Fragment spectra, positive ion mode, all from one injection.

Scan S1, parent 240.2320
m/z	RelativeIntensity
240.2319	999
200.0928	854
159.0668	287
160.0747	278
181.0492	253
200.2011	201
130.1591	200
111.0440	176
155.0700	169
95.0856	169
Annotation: Ion formula probably C15H30NO+. RT 11.3 min.

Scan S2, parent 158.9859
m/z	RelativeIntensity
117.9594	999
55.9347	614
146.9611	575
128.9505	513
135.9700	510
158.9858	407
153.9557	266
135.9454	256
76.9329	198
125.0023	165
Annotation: Reads as inorganic or metal-containing ion. RT 12.3 min.

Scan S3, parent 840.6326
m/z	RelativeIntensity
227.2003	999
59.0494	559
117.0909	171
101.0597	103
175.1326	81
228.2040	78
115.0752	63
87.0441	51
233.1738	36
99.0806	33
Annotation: Low-mass fragments fit 117.0909 C6H13O2+, 115.0752 C6H11O2+, 101.0597 C5H9O2+, 87.0441 C4H7O2+, 59.0494 C3H7O+. RT 9.9 min.

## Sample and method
Acquired on: Q Exactive
Preparation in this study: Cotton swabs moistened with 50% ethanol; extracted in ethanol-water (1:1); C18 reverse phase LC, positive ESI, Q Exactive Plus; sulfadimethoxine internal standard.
Method: C18 positive ESI Q Exactive Plus
Run type: pooled QC
Dataset: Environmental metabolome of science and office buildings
Keywords: built environment
Repository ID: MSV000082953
